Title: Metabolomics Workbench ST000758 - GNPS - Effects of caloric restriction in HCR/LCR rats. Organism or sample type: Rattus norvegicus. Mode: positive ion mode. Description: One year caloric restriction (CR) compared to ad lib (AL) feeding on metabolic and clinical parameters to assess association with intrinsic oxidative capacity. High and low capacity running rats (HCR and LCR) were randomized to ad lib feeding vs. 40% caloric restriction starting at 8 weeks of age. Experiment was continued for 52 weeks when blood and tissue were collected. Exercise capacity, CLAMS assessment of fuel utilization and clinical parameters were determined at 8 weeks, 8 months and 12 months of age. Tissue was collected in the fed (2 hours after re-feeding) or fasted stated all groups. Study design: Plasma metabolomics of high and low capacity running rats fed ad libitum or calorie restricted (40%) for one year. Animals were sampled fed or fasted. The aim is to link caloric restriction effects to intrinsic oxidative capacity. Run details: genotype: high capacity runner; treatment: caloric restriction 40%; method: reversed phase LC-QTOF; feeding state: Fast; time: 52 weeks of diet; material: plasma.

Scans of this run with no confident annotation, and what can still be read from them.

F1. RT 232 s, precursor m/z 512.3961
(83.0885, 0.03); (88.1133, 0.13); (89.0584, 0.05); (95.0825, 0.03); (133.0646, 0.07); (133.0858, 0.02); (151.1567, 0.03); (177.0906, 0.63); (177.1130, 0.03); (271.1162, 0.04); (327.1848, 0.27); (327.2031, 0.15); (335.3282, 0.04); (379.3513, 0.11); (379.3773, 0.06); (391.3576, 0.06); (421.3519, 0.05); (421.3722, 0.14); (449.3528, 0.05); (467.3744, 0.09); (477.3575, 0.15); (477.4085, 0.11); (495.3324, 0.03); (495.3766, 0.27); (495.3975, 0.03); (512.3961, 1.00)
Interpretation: Ion formula probably C29H54NO6+. This scan alone may not settle the call.
Annotated peaks: 133.0646 C9H9O+; 177.0906 C11H13O2+; 271.1162 C13H19O6+; 391.3576 C26H47O2+; 421.3519 C23H49O6+ (C6H5N lost); 421.3722 C27H49O3+ (C2H5NO3 lost); 467.3744 C28H51O5+ (CH3NO lost); 477.3575 C29H49O5+ (H2O + NH3 lost); 512.3961 C29H54NO6+ precursor

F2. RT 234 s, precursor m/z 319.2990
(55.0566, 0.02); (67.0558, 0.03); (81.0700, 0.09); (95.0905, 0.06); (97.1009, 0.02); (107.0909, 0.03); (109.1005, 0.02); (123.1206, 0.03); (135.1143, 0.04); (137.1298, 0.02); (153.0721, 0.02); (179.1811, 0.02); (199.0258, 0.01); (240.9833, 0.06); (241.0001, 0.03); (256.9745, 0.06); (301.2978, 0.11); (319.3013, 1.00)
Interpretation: Ion formula probably C22H39O+. This scan alone may not settle the call.

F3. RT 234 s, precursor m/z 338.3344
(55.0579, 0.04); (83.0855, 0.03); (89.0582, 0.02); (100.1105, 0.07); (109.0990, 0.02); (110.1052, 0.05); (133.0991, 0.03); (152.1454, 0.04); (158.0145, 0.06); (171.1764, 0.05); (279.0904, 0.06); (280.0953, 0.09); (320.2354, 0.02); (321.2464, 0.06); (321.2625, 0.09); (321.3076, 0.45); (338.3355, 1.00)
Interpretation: Fragments with one fitting formula: 83.0855 C6H11+. No confident formula. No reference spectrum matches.

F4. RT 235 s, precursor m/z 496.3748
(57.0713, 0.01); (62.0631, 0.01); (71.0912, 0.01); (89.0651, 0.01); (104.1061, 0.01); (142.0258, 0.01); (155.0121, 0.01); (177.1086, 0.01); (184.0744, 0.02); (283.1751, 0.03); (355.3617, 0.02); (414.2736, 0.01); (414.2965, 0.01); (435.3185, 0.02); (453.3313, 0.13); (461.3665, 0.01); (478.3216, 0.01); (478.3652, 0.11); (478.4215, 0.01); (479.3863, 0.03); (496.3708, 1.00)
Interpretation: Neutral losses: H2O to 478.3652, C2H8NO4P to 355.3617. Fragments with one fitting formula: 104.1061 C5H14NO+. No confident formula. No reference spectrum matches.

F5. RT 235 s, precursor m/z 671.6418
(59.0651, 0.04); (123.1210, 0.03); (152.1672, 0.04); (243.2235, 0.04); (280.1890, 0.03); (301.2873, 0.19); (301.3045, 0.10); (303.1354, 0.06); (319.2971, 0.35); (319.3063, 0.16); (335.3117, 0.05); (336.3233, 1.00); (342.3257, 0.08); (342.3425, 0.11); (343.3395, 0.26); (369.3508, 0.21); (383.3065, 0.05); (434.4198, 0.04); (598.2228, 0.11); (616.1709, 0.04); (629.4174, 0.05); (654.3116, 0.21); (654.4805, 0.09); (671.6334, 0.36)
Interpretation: Ion formula probably C44H83N2O2+. This ion alone may not settle the call.

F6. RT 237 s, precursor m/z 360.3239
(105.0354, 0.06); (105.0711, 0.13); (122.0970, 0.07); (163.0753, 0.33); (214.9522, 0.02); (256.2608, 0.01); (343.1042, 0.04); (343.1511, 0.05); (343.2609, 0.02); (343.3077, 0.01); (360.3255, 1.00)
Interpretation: Composition C24H42NO+; not identified further.

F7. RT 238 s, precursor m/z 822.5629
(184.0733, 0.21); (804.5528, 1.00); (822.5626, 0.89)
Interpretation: Likely the lipid PC 38:6;O (C46H80NO9P, [M+H]+).
Annotated peaks: 184.0733 C5H15NO4P+; 804.5528 C46H79NO8P+ (H2O lost); 822.5626 C46H81NO9P+ precursor

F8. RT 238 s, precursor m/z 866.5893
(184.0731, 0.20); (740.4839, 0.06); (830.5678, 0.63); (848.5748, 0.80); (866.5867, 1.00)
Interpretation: Tentatively the lipid PC 40:6;O2 (C48H84NO10P, [M+H]+).
Annotated peaks: 184.0731 C5H15NO4P+; 740.4839 C40H71NO9P+; 830.5678 C48H81NO8P+ (2 H2O lost); 848.5748 C48H83NO9P+ (H2O lost); 866.5867 C48H85NO10P+ precursor
